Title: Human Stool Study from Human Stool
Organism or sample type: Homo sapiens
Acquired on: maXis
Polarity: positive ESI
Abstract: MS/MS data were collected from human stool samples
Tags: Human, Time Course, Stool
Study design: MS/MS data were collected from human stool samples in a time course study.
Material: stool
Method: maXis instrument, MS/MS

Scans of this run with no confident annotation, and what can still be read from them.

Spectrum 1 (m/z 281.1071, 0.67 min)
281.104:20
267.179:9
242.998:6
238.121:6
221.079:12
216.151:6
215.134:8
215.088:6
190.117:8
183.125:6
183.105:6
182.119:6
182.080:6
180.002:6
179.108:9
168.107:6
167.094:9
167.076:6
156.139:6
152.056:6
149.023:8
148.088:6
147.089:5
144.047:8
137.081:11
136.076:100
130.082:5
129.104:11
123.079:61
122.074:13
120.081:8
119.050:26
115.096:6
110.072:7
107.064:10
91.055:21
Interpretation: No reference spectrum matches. Formula candidates: C12H17N4O2S+ (81% of fragment height).

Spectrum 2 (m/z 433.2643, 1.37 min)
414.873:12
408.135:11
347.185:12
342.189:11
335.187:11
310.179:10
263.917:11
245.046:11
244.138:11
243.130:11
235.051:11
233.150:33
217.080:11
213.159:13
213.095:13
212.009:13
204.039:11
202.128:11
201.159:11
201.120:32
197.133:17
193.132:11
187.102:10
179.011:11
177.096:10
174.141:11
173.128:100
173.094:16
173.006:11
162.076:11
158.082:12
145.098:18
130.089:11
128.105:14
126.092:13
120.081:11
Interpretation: Ion C19H37N4O7+, likely [M+H]+ of C19H36N4O7; structure open. A better scan would help confirm this.
Assigned peaks: 120.081 = C8H10N+; 126.092 = C7H12NO+; 145.098 = C6H13N2O2+; 158.082 = C7H12NO3+; 162.076 = C6H12NO4+; 173.094 = C7H13N2O3+; 173.128 = C8H17N2O2+; 197.133 = C15H17+; 201.159 = C10H21N2O2+; 213.159 = C11H21N2O2+; 233.150 = C10H21N2O4+; 243.130 = C6H19N4O6+; 342.189 = C17H28NO6+ loss of C2H9N3O; 347.185 = C15H27N2O7+ loss of C4H10N2

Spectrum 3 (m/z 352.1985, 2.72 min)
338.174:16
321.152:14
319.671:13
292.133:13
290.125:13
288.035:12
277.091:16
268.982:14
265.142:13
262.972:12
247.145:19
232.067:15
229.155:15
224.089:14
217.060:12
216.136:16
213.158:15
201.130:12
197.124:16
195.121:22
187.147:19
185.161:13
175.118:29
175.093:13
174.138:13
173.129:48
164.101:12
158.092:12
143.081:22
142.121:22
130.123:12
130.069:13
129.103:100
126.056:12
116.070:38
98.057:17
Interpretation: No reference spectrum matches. Formula: undetermined. Low-mass fragments fit 116.070 C5H10NO2+.

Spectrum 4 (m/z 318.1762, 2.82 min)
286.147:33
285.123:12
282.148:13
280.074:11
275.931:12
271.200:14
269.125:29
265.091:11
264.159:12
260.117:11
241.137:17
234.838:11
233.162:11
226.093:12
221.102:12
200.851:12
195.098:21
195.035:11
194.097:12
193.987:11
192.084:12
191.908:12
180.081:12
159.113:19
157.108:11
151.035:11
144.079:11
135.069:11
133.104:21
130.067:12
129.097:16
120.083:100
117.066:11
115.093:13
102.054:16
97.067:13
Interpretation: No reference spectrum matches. Formula: undetermined. Low-mass fragments fit 102.054 C4H8NO2+, 97.067 C6H9O+.

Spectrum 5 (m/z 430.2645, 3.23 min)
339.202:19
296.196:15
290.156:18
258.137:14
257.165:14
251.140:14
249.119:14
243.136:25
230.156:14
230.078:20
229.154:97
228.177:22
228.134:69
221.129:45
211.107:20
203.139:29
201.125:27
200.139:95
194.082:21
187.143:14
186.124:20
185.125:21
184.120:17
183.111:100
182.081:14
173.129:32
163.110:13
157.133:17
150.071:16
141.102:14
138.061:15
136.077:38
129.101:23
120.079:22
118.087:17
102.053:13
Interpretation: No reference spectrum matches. Formula: undetermined. Precursor loses C3H9NO2 to 339.202. Low-mass fragments fit 118.087 C5H12NO2+.

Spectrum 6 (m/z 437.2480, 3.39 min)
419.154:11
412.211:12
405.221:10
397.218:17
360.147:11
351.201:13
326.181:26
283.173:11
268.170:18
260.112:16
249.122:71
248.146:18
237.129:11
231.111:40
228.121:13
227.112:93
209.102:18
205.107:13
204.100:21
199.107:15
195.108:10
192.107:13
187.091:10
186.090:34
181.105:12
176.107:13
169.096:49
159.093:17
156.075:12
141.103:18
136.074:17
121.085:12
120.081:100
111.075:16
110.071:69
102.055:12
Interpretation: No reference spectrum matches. Formula candidates: C23H37N2O4S+ (92% of fragment height). Low-mass fragments fit 102.055 C4H8NO2+.

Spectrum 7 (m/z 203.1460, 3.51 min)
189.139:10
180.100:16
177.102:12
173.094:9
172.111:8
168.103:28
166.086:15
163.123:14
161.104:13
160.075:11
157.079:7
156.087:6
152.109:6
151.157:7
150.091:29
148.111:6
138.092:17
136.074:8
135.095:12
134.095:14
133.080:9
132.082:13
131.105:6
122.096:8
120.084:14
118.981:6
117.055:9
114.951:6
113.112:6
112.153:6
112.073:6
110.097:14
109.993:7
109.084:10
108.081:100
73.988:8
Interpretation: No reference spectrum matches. Formula: undetermined.

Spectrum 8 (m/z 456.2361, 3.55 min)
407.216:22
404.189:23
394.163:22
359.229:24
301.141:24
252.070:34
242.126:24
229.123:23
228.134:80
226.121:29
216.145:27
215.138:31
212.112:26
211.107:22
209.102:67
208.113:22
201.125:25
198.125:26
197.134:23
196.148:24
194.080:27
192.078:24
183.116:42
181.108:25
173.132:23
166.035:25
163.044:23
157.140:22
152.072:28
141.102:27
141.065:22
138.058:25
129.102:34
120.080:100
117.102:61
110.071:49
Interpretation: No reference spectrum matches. Formula candidates: C21H34N3O8+ (92% of fragment height). Low-mass fragments fit 117.102 C5H13N2O+.

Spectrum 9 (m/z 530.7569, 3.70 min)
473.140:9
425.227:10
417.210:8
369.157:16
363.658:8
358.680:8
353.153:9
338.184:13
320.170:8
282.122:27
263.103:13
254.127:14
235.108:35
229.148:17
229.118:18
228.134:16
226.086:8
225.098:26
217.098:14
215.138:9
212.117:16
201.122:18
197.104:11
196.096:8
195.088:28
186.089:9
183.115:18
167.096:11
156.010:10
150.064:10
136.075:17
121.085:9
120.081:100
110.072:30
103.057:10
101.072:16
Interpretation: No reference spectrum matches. Formula: undetermined. Low-mass fragments fit 101.072 C4H9N2O+.

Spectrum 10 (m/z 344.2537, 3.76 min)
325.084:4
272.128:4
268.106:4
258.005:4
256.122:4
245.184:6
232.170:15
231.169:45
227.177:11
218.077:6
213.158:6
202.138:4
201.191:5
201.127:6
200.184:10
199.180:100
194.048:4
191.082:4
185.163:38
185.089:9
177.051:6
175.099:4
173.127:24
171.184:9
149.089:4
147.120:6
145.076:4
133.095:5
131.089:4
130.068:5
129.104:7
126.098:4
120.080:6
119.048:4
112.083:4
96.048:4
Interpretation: Ion C17H34N3O4+, likely [M+H]+ of C17H33N3O4; structure open.
Ranked candidates for C17H33N3O4 [M+H]+: Leu-Leu-Val, CC(C)CC(N)C(=O)NC(CC(C)C)C(=O)NC(C(=O)O)C(C)C: 0.08; Ile-Leu-Val, CCC(C)C(N)C(=O)NC(CC(C)C)C(=O)NC(C(=O)O)C(C)C: 0.03; something else: 0.89
Assigned peaks: 120.080 = C8H10N+; 129.104 = C6H13N2O+; 173.127 = C8H17N2O2+; 175.099 = C8H15O4+; 199.180 = C11H23N2O+; 201.127 = C14H17O+; 227.177 = C12H23N2O2+; 231.169 = C11H23N2O3+

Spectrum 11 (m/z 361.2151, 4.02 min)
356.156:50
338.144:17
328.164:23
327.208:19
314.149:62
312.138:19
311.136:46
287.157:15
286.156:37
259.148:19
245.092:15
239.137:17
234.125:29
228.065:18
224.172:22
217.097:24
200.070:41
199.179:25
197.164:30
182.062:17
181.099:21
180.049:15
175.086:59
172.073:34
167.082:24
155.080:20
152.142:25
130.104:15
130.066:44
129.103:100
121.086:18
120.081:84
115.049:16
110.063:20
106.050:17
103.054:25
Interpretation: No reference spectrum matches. Formula candidates: C19H26N6Na+ (80% of fragment height). Low-mass fragments fit 115.049 C4H7N2O2+.

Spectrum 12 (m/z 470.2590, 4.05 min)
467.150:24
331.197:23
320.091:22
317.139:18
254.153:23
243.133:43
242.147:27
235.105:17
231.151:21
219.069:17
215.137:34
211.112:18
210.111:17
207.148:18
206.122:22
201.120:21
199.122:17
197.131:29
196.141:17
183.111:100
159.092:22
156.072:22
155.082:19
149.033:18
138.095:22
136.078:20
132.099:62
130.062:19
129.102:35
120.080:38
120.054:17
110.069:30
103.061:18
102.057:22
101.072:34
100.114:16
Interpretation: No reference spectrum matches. Formula: undetermined. Low-mass fragments fit 101.072 C4H9N2O+, 100.114 C6H14N+.

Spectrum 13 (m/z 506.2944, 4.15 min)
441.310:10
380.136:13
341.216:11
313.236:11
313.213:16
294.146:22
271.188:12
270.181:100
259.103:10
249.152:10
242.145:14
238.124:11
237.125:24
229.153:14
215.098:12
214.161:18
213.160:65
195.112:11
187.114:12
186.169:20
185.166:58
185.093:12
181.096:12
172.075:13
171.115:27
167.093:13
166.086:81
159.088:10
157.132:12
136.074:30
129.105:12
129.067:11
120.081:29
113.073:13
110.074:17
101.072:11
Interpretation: Ion C25H40N5O6+, likely [M+H]+ of C25H39N5O6; structure open. Class: Polypeptides.
Assigned peaks: 101.072 = C4H9N2O+; 113.073 = C5H9N2O+; 120.081 = C8H10N+; 129.067 = C5H9N2O2+; 159.088 = C5H11N4O2+; 166.086 = C9H12NO2+; 171.115 = C8H15N2O2+; 172.075 = C11H10NO+; 185.093 = C8H13N2O3+; 185.166 = C10H21N2O+; 187.114 = C13H15O+; 213.160 = C11H21N2O2+; 215.098 = C4H15N4O6+; 229.153 = C11H21N2O3+; 237.125 = C12H17N2O3+; 238.124 = C16H16NO+; 242.145 = C6H20N5O5+; 249.152 = C15H21O3+; 259.103 = C9H15N4O5+; 271.188 = C15H27O4+; 294.146 = C14H20N3O4+; 313.236 = C18H33O4+

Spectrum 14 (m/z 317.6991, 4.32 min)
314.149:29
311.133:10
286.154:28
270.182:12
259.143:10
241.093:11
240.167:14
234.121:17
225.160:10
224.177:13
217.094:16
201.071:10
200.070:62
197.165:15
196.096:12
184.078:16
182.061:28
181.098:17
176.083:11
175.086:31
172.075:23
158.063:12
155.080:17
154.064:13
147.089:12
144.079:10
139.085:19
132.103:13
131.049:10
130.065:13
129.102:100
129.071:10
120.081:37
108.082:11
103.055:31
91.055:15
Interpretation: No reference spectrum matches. Formula: undetermined. Low-mass fragments fit 108.082 C7H10N+.

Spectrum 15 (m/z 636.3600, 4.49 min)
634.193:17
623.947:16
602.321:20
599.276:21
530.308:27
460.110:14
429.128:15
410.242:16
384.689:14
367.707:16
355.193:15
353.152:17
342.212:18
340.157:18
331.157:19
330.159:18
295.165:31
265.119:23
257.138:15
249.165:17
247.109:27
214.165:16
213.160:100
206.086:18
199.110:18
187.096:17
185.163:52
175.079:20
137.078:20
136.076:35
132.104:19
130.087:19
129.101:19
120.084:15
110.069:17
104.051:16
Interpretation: Ion C31H50N5O9+, likely [M+H]+ of C31H49N5O9; structure open. A better scan would help confirm this.
Assigned peaks: 104.051 = C7H6N+; 130.087 = C6H12NO2+; 132.104 = C6H14NO2+; 136.076 = C8H10NO+; 199.110 = C9H15N2O3+; 213.160 = C11H21N2O2+; 247.109 = C13H15N2O3+; 249.165 = C19H21+; 265.119 = C13H17N2O4+; 355.193 = C22H27O4+; 602.321 = C30H44N5O8+ loss of CH6O

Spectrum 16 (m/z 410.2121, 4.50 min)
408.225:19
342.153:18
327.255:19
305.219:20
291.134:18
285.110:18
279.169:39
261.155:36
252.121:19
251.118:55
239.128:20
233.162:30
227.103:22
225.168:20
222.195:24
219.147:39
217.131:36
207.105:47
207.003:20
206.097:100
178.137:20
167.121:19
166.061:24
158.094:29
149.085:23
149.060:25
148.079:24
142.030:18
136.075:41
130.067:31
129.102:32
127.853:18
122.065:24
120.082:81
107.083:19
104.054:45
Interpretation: Ion C20H32N3O4S+, likely [M+H]+ of C20H31N3O4S; structure open. Class: Polypeptides. A better scan would help confirm this.
Ranked candidates for C20H31N3O4S [M+H]+: Met-Phe-Leu, CSCCC(N)C(=O)NC(Cc1ccccc1)C(=O)NC(CC(C)C)C(=O)O: 0.44; Met-Phe-Ile, CCC(C)C(NC(=O)C(Cc1ccccc1)NC(=O)C(N)CCSC)C(=O)O: 0.05; something else: 0.51
Assigned peaks: 104.054 = C4H10NS+; 107.083 = C3H11N2O2+; 120.082 = C8H10N+; 122.065 = C4H12NOS+; 129.102 = C6H13N2O+; 130.067 = C9H8N+; 136.075 = C8H10NO+; 148.079 = C6H14NOS+; 149.060 = C9H9O2+; 158.094 = C6H12N3O2+; 166.061 = C7H8N3O2+; 178.137 = C7H20N3S+; 222.195 = C13H24N3+; 225.168 = C14H25S+; 227.103 = C10H15N2O4+; 239.128 = C13H19O4+; 261.155 = C13H25O3S+; 279.169 = C15H23N2O3+; 291.134 = C15H19N2O4+
